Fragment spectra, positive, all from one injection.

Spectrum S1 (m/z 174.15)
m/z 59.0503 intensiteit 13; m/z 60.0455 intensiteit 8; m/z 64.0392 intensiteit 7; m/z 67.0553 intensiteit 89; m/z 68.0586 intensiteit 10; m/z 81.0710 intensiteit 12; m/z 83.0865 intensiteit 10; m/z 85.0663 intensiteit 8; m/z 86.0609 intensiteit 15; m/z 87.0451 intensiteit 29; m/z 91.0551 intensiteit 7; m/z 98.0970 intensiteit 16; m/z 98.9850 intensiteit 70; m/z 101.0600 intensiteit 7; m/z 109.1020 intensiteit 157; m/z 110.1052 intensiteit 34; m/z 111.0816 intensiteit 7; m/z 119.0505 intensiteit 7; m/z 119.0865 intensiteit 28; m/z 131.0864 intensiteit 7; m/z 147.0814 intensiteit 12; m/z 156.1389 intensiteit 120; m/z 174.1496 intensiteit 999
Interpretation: Fragments with one fitting formula: 156.1389 C9H18NO+, 98.0970 C6H12N+, 87.0451 C4H7O2+, 86.0609 C4H8NO+, 83.0865 C6H11+. Retention time: 129 s.

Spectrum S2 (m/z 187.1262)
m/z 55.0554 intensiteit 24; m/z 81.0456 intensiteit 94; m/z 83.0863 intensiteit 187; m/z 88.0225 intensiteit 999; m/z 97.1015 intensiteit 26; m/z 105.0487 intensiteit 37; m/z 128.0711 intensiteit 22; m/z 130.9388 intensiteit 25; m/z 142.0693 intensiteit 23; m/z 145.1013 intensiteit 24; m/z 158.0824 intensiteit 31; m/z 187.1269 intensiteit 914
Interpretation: Fragments with one fitting formula: 83.0863 C6H11+. Retention time: 122 s.

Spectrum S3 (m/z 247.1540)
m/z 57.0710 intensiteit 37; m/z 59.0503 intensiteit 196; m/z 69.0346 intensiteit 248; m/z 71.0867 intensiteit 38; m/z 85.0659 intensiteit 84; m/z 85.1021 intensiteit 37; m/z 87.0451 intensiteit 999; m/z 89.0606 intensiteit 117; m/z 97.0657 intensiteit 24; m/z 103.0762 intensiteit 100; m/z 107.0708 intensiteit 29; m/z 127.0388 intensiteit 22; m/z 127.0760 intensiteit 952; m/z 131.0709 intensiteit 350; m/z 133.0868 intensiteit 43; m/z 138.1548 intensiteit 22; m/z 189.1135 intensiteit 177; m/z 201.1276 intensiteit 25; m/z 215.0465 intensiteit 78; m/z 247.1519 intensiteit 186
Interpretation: Fragments with one fitting formula: 131.0709 C6H11O3+, 127.0760 C7H11O2+, 103.0762 C5H11O2+, 89.0606 C4H9O2+, 87.0451 C4H7O2+, 85.0659 C5H9O+. Retention time: 128 s.

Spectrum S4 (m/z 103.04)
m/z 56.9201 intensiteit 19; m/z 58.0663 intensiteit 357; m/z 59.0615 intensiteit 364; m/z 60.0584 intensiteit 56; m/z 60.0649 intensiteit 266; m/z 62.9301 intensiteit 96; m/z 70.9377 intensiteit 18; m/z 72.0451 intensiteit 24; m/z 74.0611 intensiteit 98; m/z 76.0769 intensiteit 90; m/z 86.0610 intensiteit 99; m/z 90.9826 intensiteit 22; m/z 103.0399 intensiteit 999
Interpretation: Not annotated. Retention time: 137 s.

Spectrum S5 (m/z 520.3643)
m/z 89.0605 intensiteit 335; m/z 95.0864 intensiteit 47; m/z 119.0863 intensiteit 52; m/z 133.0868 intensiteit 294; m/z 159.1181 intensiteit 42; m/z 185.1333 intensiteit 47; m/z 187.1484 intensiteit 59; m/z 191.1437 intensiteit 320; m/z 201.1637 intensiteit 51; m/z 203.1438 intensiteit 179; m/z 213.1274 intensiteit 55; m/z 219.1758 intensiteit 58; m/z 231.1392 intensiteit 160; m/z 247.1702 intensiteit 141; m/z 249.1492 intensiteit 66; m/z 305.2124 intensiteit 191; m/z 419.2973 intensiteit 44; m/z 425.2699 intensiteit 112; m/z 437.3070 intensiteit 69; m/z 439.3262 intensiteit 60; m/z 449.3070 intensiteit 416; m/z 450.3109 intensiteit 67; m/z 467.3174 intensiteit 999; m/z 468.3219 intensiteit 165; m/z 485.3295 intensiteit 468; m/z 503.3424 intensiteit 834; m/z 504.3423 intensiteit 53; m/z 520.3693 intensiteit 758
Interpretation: Fragments with one fitting formula: 133.0868 C6H13O3+, 119.0863 C9H11+, 89.0605 C4H9O2+. Often a marker: 133.0868 (polyethylene glycol unit), 89.0605 (polyethylene glycol unit); isomers are possible. Retention time: 123 s.

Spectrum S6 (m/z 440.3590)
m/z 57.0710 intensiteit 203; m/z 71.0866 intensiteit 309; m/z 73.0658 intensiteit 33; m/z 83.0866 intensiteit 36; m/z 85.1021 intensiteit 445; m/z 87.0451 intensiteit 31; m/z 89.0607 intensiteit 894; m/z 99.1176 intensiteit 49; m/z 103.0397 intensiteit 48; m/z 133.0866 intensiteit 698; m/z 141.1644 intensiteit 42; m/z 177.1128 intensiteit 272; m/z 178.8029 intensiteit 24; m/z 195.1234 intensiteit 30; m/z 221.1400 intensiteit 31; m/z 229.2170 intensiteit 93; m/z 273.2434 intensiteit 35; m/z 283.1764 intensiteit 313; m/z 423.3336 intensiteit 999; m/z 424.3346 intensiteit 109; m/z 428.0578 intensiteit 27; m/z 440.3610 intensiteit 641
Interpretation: Fragments with one fitting formula: 133.0866 C6H13O3+, 89.0607 C4H9O2+, 85.1021 C6H13+, 71.0866 C5H11+. Often a marker: 133.0866 (polyethylene glycol unit), 89.0607 (polyethylene glycol unit); isomers are possible. Retention time: 135 s.

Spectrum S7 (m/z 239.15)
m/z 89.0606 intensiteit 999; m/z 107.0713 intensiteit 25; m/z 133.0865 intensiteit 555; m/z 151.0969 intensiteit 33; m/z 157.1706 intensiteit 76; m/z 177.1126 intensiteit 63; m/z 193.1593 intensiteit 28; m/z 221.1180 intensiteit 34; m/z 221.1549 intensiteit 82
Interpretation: Fragments with one fitting formula: 133.0865 C6H13O3+, 89.0606 C4H9O2+. Often a marker: 133.0865 (polyethylene glycol unit), 89.0606 (polyethylene glycol unit); isomers are possible. Retention time: 125 s.

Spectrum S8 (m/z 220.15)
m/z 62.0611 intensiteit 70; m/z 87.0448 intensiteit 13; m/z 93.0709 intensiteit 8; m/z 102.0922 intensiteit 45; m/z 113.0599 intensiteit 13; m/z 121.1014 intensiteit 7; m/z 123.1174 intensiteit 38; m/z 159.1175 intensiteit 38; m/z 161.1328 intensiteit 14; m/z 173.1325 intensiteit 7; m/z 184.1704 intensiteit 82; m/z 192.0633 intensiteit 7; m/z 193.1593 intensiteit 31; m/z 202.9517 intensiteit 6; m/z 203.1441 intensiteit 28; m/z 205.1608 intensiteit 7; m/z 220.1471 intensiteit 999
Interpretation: Fragments with one fitting formula: 102.0922 C5H12NO+. Retention time: 123 s.

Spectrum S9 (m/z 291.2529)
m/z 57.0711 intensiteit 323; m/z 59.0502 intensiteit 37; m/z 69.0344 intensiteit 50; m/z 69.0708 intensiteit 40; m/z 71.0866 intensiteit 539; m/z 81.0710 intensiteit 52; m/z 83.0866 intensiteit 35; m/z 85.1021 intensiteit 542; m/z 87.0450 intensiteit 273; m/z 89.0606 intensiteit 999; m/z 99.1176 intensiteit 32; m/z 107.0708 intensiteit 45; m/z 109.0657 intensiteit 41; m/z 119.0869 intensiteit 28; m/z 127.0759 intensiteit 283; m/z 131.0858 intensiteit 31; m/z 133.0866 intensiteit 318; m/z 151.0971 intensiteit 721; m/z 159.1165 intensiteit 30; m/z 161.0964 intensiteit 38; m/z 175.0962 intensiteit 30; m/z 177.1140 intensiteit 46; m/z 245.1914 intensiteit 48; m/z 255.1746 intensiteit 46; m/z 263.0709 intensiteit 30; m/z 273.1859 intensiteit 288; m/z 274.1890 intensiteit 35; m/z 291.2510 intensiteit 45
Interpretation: Fragments with one fitting formula: 133.0866 C6H13O3+, 89.0606 C4H9O2+, 87.0450 C4H7O2+, 85.1021 C6H13+, 69.0344 C4H5O+. Often a marker: 133.0866 (polyethylene glycol unit), 89.0606 (polyethylene glycol unit); isomers are possible. Retention time: 124 s.

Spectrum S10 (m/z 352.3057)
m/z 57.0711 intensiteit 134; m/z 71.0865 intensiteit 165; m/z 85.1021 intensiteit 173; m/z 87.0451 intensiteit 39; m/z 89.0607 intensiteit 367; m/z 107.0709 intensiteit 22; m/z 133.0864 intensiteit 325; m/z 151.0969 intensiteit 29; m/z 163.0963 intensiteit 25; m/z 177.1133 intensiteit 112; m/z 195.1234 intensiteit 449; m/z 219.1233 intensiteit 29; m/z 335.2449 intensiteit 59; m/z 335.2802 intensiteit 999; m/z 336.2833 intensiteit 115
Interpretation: Fragments with one fitting formula: 133.0864 C6H13O3+, 89.0607 C4H9O2+, 85.1021 C6H13+, 71.0865 C5H11+. Often a marker: 133.0864 (polyethylene glycol unit), 89.0607 (polyethylene glycol unit); isomers are possible. Retention time: 122 s.

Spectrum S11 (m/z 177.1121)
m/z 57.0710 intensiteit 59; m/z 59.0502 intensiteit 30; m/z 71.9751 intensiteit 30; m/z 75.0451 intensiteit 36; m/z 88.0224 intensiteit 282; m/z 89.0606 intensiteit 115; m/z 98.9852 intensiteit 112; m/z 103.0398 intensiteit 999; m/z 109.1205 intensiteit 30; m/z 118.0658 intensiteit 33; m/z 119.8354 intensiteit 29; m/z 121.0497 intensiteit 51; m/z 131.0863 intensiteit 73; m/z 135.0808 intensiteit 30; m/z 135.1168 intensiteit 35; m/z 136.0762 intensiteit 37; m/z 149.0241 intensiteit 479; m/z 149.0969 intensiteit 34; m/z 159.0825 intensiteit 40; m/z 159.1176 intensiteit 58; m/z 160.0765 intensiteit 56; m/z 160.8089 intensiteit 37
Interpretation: Fragments with one fitting formula: 103.0398 C4H7O3+, 89.0606 C4H9O2+. Retention time: 137 s.

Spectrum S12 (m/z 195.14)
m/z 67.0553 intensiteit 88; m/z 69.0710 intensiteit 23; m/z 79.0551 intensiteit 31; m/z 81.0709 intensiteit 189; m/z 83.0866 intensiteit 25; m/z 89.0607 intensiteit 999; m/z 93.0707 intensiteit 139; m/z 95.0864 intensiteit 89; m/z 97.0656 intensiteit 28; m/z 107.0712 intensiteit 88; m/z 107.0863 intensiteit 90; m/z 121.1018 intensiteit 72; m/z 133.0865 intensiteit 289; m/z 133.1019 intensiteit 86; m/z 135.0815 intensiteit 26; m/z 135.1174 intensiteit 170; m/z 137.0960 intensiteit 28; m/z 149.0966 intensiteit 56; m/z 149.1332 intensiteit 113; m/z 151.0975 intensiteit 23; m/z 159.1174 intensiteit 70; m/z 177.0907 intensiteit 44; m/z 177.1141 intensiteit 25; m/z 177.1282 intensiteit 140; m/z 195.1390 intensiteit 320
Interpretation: Fragments with one fitting formula: 149.1332 C11H17+, 149.0966 C10H13O+, 135.1174 C10H15+, 133.1019 C10H13+, 121.1018 C9H13+, 107.0863 C8H11+, 95.0864 C7H11+, 93.0707 C7H9+, 89.0607 C4H9O2+, 81.0709 C6H9+. Often a marker: 89.0607 (polyethylene glycol unit); isomers are possible. Retention time: 128 s.

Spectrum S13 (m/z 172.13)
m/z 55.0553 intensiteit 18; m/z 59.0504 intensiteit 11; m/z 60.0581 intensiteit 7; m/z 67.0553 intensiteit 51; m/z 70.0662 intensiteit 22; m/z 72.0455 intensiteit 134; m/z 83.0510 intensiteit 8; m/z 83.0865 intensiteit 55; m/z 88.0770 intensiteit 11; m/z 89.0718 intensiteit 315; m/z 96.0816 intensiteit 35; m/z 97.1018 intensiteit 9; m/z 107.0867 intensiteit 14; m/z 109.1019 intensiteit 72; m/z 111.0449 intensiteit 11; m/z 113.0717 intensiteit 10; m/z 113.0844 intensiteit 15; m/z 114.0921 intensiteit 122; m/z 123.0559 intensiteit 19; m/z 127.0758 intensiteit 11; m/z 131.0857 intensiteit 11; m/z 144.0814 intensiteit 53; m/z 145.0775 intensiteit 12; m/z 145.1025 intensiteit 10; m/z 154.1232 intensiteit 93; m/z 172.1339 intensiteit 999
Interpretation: Unassigned. Retention time: 124 s.

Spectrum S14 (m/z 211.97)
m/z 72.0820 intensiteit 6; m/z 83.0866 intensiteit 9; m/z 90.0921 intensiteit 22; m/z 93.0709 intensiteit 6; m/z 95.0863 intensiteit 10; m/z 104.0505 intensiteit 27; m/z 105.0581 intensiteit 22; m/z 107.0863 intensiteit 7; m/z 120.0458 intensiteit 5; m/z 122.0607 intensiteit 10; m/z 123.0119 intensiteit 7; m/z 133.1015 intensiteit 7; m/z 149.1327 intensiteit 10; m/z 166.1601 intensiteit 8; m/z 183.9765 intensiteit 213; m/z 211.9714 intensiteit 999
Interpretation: No confident match or formula. Retention time: 134 s.

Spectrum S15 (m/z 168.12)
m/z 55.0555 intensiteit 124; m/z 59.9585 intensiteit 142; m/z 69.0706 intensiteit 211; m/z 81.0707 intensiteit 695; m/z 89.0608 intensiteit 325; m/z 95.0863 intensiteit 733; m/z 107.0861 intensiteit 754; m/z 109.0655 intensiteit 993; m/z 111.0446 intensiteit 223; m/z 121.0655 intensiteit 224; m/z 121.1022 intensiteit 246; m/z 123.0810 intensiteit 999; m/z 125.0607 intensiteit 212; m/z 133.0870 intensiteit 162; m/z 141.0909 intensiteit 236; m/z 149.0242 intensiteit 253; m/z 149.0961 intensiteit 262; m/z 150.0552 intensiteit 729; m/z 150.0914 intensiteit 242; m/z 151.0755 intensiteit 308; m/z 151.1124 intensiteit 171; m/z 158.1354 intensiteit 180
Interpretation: No confident match or formula. Retention time: 129 s.

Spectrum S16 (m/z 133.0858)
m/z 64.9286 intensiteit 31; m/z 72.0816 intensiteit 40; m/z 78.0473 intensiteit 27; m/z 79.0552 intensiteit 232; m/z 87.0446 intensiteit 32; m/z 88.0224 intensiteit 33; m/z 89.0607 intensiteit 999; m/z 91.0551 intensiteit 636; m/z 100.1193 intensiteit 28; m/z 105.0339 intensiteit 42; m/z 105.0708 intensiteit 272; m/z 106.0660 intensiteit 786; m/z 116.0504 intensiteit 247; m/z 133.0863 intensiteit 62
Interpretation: Fragments with one fitting formula: 89.0607 C4H9O2+. Often a marker: 89.0607 (polyethylene glycol unit); isomers are possible. Retention time: 129 s.

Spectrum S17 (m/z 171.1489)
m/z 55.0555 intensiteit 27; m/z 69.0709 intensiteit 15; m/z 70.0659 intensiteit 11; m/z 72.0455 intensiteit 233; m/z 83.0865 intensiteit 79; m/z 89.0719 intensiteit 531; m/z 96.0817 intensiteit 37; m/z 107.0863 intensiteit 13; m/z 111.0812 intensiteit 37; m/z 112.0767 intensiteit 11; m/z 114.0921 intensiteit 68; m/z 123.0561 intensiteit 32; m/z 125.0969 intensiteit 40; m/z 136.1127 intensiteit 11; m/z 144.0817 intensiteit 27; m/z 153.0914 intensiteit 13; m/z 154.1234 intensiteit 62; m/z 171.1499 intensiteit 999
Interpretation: Fragments with one fitting formula: 154.1234 C9H16NO+, 125.0969 C8H13O+, 114.0921 C6H12NO+, 111.0812 C7H11O+, 96.0817 C6H10N+, 89.0719 C3H9N2O+, 83.0865 C6H11+. Retention time: 122 s.

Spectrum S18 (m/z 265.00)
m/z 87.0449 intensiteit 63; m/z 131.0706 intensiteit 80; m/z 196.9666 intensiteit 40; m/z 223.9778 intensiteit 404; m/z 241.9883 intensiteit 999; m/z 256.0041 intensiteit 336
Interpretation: No annotation. Retention time: 132 s.

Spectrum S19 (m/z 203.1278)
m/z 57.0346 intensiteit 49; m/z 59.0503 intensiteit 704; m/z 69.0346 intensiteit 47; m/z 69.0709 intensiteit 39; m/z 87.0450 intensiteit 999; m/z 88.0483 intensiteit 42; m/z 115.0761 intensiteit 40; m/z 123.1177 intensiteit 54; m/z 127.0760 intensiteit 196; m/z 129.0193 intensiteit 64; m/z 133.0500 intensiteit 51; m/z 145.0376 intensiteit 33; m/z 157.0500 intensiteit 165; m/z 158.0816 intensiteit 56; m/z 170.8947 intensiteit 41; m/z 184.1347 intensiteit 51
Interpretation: Fragments with one fitting formula: 127.0760 C7H11O2+, 123.1177 C9H15+, 87.0450 C4H7O2+. Retention time: 135 s.

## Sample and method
Species: Microbacterium_sp
Instrument: Q Exactive
Preparation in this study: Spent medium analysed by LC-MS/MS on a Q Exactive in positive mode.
Run details: method: Q Exactive, positive mode, LC-MS/MS; strain: URHA0036; treatment: bacterial isolate incubation in plant exudates; material: spent medium
Data set: Avena isolates exudates uptake
